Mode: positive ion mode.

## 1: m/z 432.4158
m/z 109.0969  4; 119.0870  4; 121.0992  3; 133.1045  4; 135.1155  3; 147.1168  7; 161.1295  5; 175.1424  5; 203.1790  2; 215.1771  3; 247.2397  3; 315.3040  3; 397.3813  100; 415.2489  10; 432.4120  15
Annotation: Tentative formulas, best first: C29H54NO+ 0.30. Mass differences fit H2O + NH3 to 397.3813. Small ions: 147.1168 C11H15+. Eluted at 6.7 min.

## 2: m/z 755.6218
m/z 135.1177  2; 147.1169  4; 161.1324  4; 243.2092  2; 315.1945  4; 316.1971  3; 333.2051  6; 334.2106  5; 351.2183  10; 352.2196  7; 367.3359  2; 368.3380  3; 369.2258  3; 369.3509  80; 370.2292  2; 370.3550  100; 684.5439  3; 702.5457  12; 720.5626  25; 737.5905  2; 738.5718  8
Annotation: Tentative composition C47H83N2O5+. Another ion of the same compound would help confirm this. (p = 0.61). Eluted at 6.9 min.
Annotated peaks: 369.3509: C27H45+; 351.2183: C20H31O5+; 333.2051: C20H29O4+

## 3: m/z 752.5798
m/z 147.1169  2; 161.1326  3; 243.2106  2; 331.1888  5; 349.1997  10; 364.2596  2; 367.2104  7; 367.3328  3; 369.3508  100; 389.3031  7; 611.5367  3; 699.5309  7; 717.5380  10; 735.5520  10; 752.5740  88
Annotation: Tentative formulas, best first: C47H78NO6+ 0.67; C42H78N3O8+ 0.08. If right, neutral C47H74O6, [M+NH4]+. If C47H78NO6+: peaks explained: 735.5520 C47H75O6+, 699.5309 C47H71O4+, 389.3031 C25H41O3+, 369.3508 C27H45+, 367.2104 C20H31O6+, 349.1997 C20H29O5+, 331.1888 C20H27O4+. Eluted at 7.1 min.

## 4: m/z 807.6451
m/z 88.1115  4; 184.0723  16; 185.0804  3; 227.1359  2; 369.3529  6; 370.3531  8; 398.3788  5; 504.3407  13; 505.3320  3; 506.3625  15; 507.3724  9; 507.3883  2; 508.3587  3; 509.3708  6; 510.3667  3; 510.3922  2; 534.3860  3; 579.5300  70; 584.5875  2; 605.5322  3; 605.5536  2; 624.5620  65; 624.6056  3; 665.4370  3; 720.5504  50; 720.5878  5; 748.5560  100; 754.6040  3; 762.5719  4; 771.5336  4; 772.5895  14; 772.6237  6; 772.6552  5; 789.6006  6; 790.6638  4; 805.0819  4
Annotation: Tentative composition C48H88NO8+. What was isolated is the M+1 isotope of that ion. (p = 0.56). Eluted at 7.4 min.

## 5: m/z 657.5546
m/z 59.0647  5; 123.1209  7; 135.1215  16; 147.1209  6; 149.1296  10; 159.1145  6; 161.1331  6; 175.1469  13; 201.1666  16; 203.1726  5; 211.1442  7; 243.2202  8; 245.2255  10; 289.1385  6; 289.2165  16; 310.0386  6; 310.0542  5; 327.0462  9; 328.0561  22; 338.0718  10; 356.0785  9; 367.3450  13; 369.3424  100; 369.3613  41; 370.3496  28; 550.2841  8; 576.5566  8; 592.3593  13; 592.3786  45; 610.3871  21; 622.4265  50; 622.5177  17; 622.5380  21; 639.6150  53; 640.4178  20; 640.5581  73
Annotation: Mass differences fit H2O + NH3 to 622.5177. Small ions: 161.1331 C12H17+. Eluted at 7.5 min.

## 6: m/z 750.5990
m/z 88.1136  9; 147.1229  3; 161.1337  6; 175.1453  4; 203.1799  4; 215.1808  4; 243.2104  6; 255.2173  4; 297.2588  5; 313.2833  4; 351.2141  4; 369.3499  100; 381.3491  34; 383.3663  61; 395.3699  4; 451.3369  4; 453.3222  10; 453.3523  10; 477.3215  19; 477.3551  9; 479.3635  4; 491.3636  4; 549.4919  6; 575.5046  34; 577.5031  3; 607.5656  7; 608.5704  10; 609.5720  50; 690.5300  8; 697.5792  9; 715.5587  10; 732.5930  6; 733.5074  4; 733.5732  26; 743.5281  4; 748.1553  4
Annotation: Tentative formulas, best first: C48H80NO5+ 0.69. If C48H80NO5+: fragment formulas: 733.5732 C48H77O5+, 732.5930 C48H78NO4+, 697.5792 C45H77O5+, 607.5656 C39H75O4+, 575.5046 C37H67O4+, 477.3551 C29H49O5+, 395.3699 C29H47+, 383.3663 C28H47+, 381.3491 C28H45+, 369.3499 C27H45+, 297.2588 C22H33+, 243.2104 C18H27+, 215.1808 C16H23+, 203.1799 C15H23+, 161.1337 C12H17+. Mass differences fit NH3 to 733.5732. Eluted at 7.9 min.

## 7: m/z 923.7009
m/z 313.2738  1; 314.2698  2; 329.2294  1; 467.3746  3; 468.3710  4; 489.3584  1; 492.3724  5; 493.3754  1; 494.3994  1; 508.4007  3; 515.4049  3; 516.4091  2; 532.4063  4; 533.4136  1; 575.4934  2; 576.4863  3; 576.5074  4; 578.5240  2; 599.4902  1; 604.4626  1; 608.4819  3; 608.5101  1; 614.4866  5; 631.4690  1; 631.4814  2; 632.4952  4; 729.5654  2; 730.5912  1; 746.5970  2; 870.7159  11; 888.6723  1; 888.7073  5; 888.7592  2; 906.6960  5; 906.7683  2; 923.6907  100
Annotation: Tentative composition C48H100NaO14+. Another ion of the same compound would help confirm this. Eluted at 8.0 min.

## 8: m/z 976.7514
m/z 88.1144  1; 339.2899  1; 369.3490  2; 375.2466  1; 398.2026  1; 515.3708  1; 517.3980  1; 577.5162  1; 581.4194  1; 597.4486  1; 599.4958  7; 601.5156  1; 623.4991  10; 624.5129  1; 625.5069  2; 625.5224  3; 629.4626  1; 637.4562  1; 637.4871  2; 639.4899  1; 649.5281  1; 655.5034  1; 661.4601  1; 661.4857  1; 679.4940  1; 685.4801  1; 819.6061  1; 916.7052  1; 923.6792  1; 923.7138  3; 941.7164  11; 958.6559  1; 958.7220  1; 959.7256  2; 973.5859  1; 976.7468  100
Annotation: Mass differences fit NH3 to 959.7256, H2O + NH3 to 941.7164. Eluted at 8.5 min.

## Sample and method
Organism: Rattus norvegicus
Material: plasma
Time: 52 weeks of diet
Treatment: caloric restriction 40%
Genotype: low capacity runner
Feeding state: Fast
Method: reversed phase LC-QTOF
Title: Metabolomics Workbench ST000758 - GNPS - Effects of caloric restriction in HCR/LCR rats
Tags: Metabolomics Workbench, ST000758, MS analysis
Repository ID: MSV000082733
